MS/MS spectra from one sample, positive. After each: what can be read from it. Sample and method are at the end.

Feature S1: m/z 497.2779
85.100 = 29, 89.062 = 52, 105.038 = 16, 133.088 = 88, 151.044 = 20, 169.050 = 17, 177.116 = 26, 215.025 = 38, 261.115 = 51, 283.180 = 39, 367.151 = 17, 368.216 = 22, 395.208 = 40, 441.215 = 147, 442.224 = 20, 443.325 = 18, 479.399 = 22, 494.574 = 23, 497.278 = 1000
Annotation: Best ion formula, uncertain: C24H42NaO9+. This scan alone may not settle the call. Confidence 0.71. RT 7.7 min.

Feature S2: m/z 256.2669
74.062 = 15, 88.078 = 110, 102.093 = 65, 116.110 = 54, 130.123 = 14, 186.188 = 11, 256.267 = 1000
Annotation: Best ion formula, uncertain: C16H34NO+. This scan alone may not settle the call. Confidence 0.64. RT 7.8 min.
Ranked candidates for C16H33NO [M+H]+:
Palmitamide, CCCCCCCCCCCCCCCC(N)=O (0.17)
something else (0.83)

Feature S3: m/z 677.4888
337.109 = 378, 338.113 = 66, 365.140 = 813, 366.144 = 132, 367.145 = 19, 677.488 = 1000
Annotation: Best ion formula, uncertain: C34H70NaO11+. This ion alone may not settle the call. RT 7.8 min.

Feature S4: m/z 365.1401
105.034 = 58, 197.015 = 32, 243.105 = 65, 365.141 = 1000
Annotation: Likely formula C20H22O5 ([M+Na]+, ion C20H22NaO5+). Likely class: Benzene and substituted derivatives. This scan alone may not settle the call. Confidence 0.83. RT 7.8 min.
Ranked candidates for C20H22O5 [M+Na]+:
Di(propylene glycol) dibenzoate, CC(COCC(C)OC(=O)c1ccccc1)OC(=O)c1ccccc1 (0.23)
2-(2-benzoyloxypropoxy)propyl benzoate, CC(COC(=O)c1ccccc1)OCC(C)OC(=O)c1ccccc1 (0.16)
3-(3-benzoyloxypropoxy)propyl benzoate, O=C(OCCCOCCCOC(=O)c1ccccc1)c1ccccc1 (0.12)
2-(1-benzoyloxypropan-2-yloxy)propyl benzoate, CC(COC(=O)c1ccccc1)OC(C)COC(=O)c1ccccc1 (0.05)
something else (0.44)

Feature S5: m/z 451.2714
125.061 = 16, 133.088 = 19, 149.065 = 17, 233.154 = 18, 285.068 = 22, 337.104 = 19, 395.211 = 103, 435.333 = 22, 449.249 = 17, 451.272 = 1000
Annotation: Best ion formula, uncertain: C23H40NaO7+. This ion alone may not settle the call. RT 7.9 min.

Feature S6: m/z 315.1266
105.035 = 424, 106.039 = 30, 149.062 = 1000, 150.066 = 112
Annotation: Peaks explained: 149.062 C9H9O2+, 105.035 C7H5O+. [M+H]+ of C18H18O5; probably Diethylene glycol dibenzoate, O=C(OCCOCCOC(=O)c1ccccc1)c1ccccc1 or a near isomer. Confidence 0.89. RT 7.9 min.
Ranked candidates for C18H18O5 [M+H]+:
Diethylene glycol dibenzoate, O=C(OCCOCCOC(=O)c1ccccc1)c1ccccc1 (0.45)
something else (0.55)

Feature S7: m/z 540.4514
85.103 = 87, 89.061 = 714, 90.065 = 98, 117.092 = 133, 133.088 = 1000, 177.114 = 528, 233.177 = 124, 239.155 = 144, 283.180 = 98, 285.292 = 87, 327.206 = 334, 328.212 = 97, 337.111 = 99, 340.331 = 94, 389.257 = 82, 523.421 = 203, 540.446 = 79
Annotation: Best ion formula, uncertain: C28H62NO8+. This scan alone may not settle the call. Confidence 0.74. RT 7.9 min.

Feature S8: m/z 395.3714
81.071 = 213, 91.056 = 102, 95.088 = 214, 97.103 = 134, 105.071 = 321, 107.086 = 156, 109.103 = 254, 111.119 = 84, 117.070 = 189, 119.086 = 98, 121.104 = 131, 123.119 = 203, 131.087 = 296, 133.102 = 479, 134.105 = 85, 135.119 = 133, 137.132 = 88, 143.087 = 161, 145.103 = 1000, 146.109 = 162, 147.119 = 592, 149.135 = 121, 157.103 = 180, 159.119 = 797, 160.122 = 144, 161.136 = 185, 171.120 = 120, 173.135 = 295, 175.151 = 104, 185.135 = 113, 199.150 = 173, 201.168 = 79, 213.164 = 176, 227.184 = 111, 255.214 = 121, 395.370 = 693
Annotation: Best ion formula, uncertain: C29H47+. This scan alone may not settle the call. Confidence 0.69. RT 7.9 min.

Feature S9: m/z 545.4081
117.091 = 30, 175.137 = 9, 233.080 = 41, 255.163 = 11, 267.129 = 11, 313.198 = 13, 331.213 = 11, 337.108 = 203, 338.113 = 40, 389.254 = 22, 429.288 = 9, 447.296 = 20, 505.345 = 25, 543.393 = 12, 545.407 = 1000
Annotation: Best ion formula, uncertain: C28H58NaO8+. This ion alone may not settle the call. RT 7.9 min.

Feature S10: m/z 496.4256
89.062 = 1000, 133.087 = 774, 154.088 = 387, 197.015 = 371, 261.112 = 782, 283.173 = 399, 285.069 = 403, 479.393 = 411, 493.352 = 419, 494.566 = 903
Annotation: Best ion formula, uncertain: C26H58NO7+. This scan alone may not settle the call. RT 7.9 min.

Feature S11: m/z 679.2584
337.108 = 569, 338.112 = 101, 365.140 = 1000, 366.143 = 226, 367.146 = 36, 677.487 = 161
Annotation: Formula candidates: C33H43O15+ (score 0.32, explains 88%). RT 8.0 min.

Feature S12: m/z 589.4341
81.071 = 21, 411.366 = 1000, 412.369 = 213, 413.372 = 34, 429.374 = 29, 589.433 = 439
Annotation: Best ion formula, uncertain: C30H62NaO9+. This ion alone may not settle the call. RT 8.0 min.

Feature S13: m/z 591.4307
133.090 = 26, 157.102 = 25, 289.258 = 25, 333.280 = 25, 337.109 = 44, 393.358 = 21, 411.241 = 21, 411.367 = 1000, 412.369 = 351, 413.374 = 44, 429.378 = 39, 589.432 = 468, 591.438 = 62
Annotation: Likely formula C35H58O7 ([M+H]+, ion C35H59O7+). This scan alone may not settle the call. Confidence 0.86. RT 8.0 min.
Ranked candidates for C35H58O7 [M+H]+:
CCC(CCC(C)C1CCC2C3C(=O)C=C4CC(OC5OC(CO)C(O)C(O)C5O)CCC4(C)C3CCC12C)C(C)C (0.38)
something else (0.62)

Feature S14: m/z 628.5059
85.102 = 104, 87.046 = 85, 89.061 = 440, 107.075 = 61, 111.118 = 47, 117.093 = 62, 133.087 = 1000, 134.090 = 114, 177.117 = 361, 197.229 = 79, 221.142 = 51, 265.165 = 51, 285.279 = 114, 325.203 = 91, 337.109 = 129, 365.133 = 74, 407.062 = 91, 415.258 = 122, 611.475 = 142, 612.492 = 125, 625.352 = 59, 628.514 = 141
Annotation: Best ion formula, uncertain: C32H70NO10+. This scan alone may not settle the call. Confidence 0.75. RT 8.1 min.

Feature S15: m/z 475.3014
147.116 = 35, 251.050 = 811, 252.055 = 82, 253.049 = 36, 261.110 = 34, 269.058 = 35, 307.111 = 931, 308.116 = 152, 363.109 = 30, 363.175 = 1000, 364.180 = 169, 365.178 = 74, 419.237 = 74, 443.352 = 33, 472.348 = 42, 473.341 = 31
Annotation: Fragment formulas: 419.237 C24H36O4P+, 363.175 C20H28O4P+, 307.111 C16H20O4P+. Likely formula C28H43O4P ([M+H]+, ion C28H44O4P+). Likely class: Organic phosphoric acids and derivatives. Confidence 0.90. RT 8.2 min.
Ranked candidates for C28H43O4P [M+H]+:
bis(2,4-ditert-butylphenyl) hydrogen phosphate, CC(C)(C)c1ccc(OP(=O)(O)Oc2ccc(C(C)(C)C)cc2C(C)(C)C)c(C(C)(C)C)c1 (0.30)
bis(2,6-ditert-butylphenyl) hydrogen phosphate, CC(C)(C)c1cccc(C(C)(C)C)c1OP(=O)(O)Oc1c(C(C)(C)C)cccc1C(C)(C)C (0.07)
CC(C)(C)CC(C)(C)c1ccc(OP(=O)(O)Oc2ccc(C(C)(C)CC(C)(C)C)cc2)cc1 (0.04)
bis(3,5-ditert-butylphenyl) hydrogen phosphate, CC(C)(C)c1cc(OP(=O)(O)Oc2cc(C(C)(C)C)cc(C(C)(C)C)c2)cc(C(C)(C)C)c1 (0.03)
something else (0.56)

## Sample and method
Source: Homo sapiens
Acquired on: maXis
Preparation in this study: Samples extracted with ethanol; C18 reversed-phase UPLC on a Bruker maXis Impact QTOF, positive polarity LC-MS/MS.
Clinical group: healthy late preterm infant
Material: oral cavity swab
Method: C18 RP-UPLC maXis Impact positive mode
Tags: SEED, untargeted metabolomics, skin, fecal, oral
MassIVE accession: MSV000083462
